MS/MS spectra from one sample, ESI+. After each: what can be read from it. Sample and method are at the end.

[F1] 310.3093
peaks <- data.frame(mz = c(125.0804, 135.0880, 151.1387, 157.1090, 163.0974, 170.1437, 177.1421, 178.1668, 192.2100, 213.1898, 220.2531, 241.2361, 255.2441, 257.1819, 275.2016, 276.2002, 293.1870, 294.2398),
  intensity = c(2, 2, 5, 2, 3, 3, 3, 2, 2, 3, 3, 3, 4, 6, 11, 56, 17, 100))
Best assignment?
Ion formula probably C20H40NO+. Much of the strong signal is not assigned to this ion. tR 30.7 min.

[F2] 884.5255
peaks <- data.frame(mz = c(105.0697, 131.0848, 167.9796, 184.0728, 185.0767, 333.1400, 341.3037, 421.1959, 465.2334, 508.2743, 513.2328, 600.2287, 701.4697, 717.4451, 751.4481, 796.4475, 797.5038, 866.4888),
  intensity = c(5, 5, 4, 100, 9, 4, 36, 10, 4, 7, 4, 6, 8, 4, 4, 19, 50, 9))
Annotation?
By mass alone: 131.0848 C10H11+, 105.0697 C8H9+. tR 31.0 min.

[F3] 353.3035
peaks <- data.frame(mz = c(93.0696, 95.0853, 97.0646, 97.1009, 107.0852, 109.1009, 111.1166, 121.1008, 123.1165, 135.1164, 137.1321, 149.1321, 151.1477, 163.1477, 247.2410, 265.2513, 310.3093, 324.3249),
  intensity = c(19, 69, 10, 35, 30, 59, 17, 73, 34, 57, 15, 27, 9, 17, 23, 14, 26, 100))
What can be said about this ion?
Ion C22H41O3+, likely [M+H]+ of C22H40O3; structure open. tR 31.1 min.
Chance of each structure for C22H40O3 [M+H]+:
- [(Z)-4-hydroxybut-2-enyl] (Z)-octadec-9-enoate, CCCCCCCCC=CCCCCCCCC(=O)OCC=CCO, p=45%
- 1-(oxiran-2-yl)ethyl (Z)-octadec-9-enoate, CCCCCCCCC=CCCCCCCCC(=O)OC(C)C1CO1, p=4%
- not listed, p=51%
Fragment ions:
- 93.0696: C7H9+
- 95.0853: C7H11+
- 97.0646: C6H9O+
- 97.1009: C7H13+
- 107.0852: C8H11+
- 109.1009: C8H13+
- 111.1166: C8H15+
- 121.1008: C9H13+
- 123.1165: C9H15+
- 135.1164: C10H15+
- 137.1321: C10H17+
- 149.1321: C11H17+
- 151.1477: C11H19+
- 163.1477: C12H19+
- 247.2410: C18H31+
- 265.2513: C18H33O+

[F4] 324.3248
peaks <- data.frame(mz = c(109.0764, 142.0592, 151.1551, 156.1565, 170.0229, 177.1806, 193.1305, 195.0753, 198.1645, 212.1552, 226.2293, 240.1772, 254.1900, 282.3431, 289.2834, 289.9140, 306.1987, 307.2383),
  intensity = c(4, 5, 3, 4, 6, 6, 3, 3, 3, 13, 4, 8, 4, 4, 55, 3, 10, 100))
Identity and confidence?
The ion is C21H42NO+. A better scan would help confirm this. Much of the strong signal is not assigned to this ion. tR 31.2 min.

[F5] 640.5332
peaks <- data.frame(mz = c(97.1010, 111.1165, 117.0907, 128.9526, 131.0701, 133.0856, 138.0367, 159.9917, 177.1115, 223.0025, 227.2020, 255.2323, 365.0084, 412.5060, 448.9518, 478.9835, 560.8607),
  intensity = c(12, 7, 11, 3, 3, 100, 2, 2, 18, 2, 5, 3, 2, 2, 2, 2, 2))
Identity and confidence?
[M+NH4]+ of C34H70O9; a weak lead is CCCCCCCCCCCCCCCCCCOCCOCCOCCOCCOCCOCCOCCOCCO or something close to it. Class: Organooxygen compounds. tR 32.8 min.
Chance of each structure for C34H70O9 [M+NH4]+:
- CCCCCCCCCCCCCCCCCCOCCOCCOCCOCCOCCOCCOCCOCCO, p=66%
- not listed, p=34%
Fragment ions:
- 97.1010: C7H13+
- 111.1165: C8H15+
- 117.0907: C6H13O2+

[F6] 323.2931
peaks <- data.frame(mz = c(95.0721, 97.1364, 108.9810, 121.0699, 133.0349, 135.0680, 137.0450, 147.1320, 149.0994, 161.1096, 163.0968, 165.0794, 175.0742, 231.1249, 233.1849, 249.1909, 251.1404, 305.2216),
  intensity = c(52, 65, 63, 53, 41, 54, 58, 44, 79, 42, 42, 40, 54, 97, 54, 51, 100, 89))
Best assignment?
The ion is C21H39O2+. A better scan would help confirm this. Much of the strong signal is not assigned to this ion. tR 33.6 min.

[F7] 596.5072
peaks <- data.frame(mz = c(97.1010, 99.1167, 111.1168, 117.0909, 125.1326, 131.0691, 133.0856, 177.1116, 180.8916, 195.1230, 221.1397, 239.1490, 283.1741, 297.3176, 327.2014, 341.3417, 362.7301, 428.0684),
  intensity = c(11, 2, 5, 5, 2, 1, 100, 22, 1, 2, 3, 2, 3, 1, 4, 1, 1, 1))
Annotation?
[M+NH4]+ of C32H66O8; a weak lead is CCCCCCCCCCCCCCCCCCOCCOCCOCCOCCOCCOCCOCCO or something close to it. tR 33.6 min.
Chance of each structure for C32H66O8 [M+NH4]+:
- CCCCCCCCCCCCCCCCCCOCCOCCOCCOCCOCCOCCOCCO, p=68%
- not listed, p=32%
Fragment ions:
- 97.1010: C7H13+
- 111.1168: C8H15+
- 117.0909: C6H13O2+

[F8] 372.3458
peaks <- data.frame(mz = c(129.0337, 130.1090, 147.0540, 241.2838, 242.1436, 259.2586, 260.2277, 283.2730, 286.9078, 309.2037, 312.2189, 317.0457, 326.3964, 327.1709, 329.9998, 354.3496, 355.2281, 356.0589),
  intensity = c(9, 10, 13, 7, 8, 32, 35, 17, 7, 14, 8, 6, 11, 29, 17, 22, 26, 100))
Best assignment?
Ion formula probably C22H46NO3+. Much of the strong signal is not assigned to this ion. tR 37.6 min.

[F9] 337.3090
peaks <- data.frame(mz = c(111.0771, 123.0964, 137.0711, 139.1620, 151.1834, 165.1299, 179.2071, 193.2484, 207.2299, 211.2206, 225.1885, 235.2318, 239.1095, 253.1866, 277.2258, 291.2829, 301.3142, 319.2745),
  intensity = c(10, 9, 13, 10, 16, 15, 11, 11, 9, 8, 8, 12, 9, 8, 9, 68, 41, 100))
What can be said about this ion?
The ion is C22H41O2+. A better scan would help confirm this. Much of the strong signal is not assigned to this ion. tR 40.0 min.

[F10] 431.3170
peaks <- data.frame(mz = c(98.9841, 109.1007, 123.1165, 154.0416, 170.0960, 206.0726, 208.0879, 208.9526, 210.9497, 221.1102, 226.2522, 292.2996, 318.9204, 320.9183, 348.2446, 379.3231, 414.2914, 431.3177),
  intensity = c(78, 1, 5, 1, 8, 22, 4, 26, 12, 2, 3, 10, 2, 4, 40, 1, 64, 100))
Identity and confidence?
Neutral losses: NH3 to 414.2914. By mass alone: 170.0960 C12H12N+, 123.1165 C9H15+. tR 40.2 min.

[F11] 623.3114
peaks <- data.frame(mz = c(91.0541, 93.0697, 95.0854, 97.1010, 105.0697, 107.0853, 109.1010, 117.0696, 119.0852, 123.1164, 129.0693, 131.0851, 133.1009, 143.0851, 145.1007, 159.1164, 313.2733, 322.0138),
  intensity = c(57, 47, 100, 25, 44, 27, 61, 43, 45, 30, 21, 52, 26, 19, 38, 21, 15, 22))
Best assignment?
By mass alone: 159.1164 C12H15+, 145.1007 C11H13+, 143.0851 C11H11+, 133.1009 C10H13+, 131.0851 C10H11+, 129.0693 C10H9+, 123.1164 C9H15+, 119.0852 C9H11+, 117.0696 C9H9+, 109.1010 C8H13+, 107.0853 C8H11+, 105.0697 C8H9+, 97.1010 C7H13+, 95.0854 C7H11+, 93.0697 C7H9+, 91.0541 C7H7+. Possible markers: 91.0541 (benzyl or tropylium). tR 44.1 min.

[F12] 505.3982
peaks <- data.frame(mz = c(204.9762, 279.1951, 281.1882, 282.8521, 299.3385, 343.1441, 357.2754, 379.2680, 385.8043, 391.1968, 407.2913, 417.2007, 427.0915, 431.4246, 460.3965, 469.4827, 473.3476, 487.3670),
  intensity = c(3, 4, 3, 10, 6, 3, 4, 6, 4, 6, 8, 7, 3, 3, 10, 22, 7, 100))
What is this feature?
Ranked ion formulas (unconfirmed): C30H53N2O4+ 0.18. tR 47.3 min.

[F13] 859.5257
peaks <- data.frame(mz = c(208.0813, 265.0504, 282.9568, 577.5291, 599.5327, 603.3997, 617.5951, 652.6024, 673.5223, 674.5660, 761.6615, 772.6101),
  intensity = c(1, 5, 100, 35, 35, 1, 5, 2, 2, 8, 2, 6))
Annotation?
Ion formula probably C46H78NNaO10P+. The selected precursor is its M+1 isotope peak. tR 48.6 min.

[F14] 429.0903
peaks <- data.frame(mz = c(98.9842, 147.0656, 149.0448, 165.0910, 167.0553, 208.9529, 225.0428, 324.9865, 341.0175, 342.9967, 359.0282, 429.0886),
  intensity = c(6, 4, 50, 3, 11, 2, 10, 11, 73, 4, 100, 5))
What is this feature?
Likely siloxane background ion. tR 49.5 min.

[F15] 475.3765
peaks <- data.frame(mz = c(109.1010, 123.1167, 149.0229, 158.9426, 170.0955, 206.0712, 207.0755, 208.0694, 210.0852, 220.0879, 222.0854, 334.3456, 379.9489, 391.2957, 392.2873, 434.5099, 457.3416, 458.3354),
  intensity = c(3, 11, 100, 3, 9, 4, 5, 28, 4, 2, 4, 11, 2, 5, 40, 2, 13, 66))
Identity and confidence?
By mass alone: 170.0955 C12H12N+, 123.1167 C9H15+. tR 50.3 min.

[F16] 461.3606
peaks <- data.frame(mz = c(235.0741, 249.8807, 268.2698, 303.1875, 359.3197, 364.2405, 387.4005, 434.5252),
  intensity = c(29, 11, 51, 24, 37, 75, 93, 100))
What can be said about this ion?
Ion formula probably C29H49O4+. A better scan would help confirm this. tR 52.9 min.

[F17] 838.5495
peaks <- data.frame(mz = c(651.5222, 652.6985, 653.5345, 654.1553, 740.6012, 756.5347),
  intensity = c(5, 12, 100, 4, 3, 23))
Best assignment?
Likely the lipid PS 40:6 (C46H78NO10P, [M+H]+). The selected precursor is its M+2 isotope peak. tR 53.6 min.

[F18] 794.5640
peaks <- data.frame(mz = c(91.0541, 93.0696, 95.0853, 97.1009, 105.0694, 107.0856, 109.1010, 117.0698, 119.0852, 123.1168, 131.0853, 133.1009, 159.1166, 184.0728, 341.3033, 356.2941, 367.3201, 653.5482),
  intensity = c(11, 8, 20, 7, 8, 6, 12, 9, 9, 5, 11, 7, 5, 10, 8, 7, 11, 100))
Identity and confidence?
The ion is C45H81NO8P+. tR 56.2 min.

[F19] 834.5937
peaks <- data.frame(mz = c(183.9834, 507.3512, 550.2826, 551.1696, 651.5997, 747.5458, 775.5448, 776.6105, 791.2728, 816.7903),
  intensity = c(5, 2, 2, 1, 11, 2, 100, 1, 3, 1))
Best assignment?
A weak lead: PC 38:3, C46H86NO8P, [M+Na]+. Another ion of the same compound would help confirm this. tR 56.3 min.
Fragment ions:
- 775.5448: C43H79NNaO7P+•

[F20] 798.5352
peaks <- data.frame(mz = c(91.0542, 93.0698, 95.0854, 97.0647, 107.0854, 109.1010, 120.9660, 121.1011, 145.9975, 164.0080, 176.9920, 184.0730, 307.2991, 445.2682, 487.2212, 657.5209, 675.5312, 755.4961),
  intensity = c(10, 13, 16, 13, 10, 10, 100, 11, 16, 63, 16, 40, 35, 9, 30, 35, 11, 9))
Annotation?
The ion is C45H78NNaO7P+. Class: Glycerophospholipids. tR 57.0 min.
Fragment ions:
- 91.0542: C7H7+
- 93.0698: C7H9+
- 95.0854: C7H11+
- 97.0647: C6H9O+
- 107.0854: C8H11+
- 109.1010: C8H13+
- 121.1011: C9H13+
- 145.9975: C2H6NNaO3P+
- 164.0080: C2H8NNaO4P+
- 176.9920: C3H7NaO5P+
- 307.2991: C21H39O+
- 445.2682: C21H43NaO6P+
- 487.2212: C25H37NaO6P+
- 755.4961: C43H73NaO7P+

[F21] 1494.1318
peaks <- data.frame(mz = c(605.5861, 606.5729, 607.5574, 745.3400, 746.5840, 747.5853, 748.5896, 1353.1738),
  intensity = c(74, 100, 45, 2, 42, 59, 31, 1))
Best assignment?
Ion formula probably C83H163O17P2+. Much of the strong signal is not assigned to this ion. tR 58.1 min.

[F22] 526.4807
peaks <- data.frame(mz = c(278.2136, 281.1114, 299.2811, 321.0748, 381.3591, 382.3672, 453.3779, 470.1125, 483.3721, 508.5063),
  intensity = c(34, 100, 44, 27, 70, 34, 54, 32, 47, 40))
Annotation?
The ion is C32H64NO4+. A better scan would help confirm this. tR 61.5 min.

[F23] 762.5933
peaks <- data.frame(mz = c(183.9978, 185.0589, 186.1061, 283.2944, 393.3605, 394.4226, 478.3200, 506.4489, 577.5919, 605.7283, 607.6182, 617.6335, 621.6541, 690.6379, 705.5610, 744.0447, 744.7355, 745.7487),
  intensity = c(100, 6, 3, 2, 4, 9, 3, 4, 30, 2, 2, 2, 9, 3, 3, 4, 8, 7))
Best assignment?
Ion formula probably C42H85NO8P+. A better scan would help confirm this. tR 62.1 min.

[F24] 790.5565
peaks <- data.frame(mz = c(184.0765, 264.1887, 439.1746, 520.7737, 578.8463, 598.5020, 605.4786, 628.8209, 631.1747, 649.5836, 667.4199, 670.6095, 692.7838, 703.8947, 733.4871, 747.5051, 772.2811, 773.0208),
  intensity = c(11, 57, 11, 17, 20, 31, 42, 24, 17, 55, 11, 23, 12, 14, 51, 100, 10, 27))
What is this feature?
A weak lead: PC 34:2;O2, C42H81NO10P, [M]+. tR 63.2 min.

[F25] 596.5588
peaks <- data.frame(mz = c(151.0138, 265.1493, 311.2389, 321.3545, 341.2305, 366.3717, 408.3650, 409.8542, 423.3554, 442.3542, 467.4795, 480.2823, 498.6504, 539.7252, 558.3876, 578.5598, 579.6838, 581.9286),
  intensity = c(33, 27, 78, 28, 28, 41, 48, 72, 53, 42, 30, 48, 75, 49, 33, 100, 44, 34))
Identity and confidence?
Ion formula probably C37H74NO4+. tR 66.9 min.

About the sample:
Source: Mus musculus
Instrument: LTQ Orbitrap Velos
Method: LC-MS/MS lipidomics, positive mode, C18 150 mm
Extract: MPLEx chloroform/methanol, lipid phase
Treatment: wild-type West Nile virus
Material: brain cortex
Time: 4 days
Strain: C57BL/6J
Title: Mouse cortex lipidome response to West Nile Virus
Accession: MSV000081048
